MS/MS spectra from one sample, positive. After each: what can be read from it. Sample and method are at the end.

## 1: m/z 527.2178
527.2173	3	precursor
401.2097	89	C20H34O6P+ loss of C2H7O4P
371.1984	1
345.1475	2
315.1367	1
313.1562	1
301.1567	3
297.1259	1
245.0943	52	C11H18O4P+
241.0631	24	C11H14O4P+
227.0686	100	C7H16O6P+
197.0580	17	C6H14O5P+
189.0316	21	C7H10O4P+
179.0473	11	C6H12O4P+
127.0158	63	C2H8O4P+
101.0598	4	C5H9O2+
Annotation?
Ion C22H41O10P2+, likely [M+H]+ of C22H40O10P2; structure open. Estimated probability 0.81. Retention 4.4 min.
Ranked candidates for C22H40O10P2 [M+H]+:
  COP(=O)(OC)OCC(CO)(CO)COP(=O)(OC)Oc1ccc(C(C)(C)C)cc1C(C)(C)C (in silico) (0.14)
  none of these (0.86)

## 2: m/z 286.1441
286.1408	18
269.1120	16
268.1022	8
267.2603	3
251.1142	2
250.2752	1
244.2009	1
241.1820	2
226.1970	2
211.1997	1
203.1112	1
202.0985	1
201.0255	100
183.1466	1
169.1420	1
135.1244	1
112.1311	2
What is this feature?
Tentative composition C17H20NO3+. This scan alone may not settle the call. Much of the strong signal is not assigned to this ion. Retention 4.0 min.

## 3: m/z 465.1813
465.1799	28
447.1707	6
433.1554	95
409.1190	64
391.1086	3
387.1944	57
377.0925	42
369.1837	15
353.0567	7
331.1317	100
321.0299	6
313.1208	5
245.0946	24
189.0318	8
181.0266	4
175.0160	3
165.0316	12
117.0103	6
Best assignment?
Mass differences fit CH4O to 433.1554, C4H8 to 409.1190. Candidate ion formulas, none certain: C20H35O8P2+, score 0.50. Top candidate: [M+H]+ of C20H34O8P2. Under C20H35O8P2+: peaks explained: 447.1707 C20H33O7P2+, 433.1554 C19H31O7P2+, 409.1190 C16H27O8P2+, 377.0925 C15H23O7P2+, 369.1837 C19H30O5P+, 353.0567 C12H19O8P2+, 321.0299 C11H15O7P2+, 313.1208 C15H22O5P+, 245.0946 C11H18O4P+, 189.0318 C7H10O4P+, 181.0266 C5H10O5P+, 165.0316 C5H10O4P+. Retention 4.1 min.

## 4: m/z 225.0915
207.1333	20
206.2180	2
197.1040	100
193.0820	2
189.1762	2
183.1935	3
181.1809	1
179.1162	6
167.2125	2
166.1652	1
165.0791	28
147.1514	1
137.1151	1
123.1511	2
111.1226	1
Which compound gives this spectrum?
Composition C15H13O2+; not identified further. This scan alone may not settle the call. Much of the strong signal is not assigned to this ion. Retention 4.4 min.

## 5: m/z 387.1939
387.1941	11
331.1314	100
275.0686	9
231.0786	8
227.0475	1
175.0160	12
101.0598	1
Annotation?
Mass differences fit C4H8 to 331.1314. Candidate ion formulas, none certain: C19H32O6P+, score 0.42. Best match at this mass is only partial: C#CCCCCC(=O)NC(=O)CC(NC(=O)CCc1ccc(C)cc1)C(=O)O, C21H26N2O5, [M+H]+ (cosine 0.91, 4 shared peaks). Retention 4.5 min.

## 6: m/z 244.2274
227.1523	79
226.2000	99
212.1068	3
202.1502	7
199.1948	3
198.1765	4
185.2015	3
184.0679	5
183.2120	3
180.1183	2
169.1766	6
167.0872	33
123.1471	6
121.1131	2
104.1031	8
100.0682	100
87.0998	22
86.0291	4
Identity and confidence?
Tentative composition C14H30NO2+. This scan alone may not settle the call. Much of the strong signal is not assigned to this ion. Retention 4.2 min.

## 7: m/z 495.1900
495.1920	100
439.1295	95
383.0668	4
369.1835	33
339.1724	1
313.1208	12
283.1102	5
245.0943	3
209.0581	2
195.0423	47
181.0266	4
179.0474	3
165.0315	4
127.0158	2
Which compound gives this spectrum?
Mass differences fit C4H8 to 439.1295. Candidate ion formulas, none certain: C21H37O9P2+, score 0.37. Retention 4.1 min.

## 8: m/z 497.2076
447.1711	12	C20H33O7P2+ loss of CH6O2
441.1358	3
440.1337	3
419.2210	16
409.1190	4
401.2101	54	C20H34O6P+ loss of CH5O3P
391.1084	6
301.1574	37	C15H26O4P+ loss of C6H13O5P
245.0945	100	C11H18O4P+
241.0634	14	C11H14O4P+
197.0581	50	C6H14O5P+
195.0423	2
189.0318	19	C7H10O4P+
167.0474	8	C5H12O4P+
149.0368	6	C5H10O3P+
117.0103	3
101.0599	3
97.0050	17	CH6O3P+
What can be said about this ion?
Tentative composition C21H39O9P2+. Estimated probability 0.51. Retention 4.1 min.

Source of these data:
Mass spectrometer: LTQ Velos ETD
Preparation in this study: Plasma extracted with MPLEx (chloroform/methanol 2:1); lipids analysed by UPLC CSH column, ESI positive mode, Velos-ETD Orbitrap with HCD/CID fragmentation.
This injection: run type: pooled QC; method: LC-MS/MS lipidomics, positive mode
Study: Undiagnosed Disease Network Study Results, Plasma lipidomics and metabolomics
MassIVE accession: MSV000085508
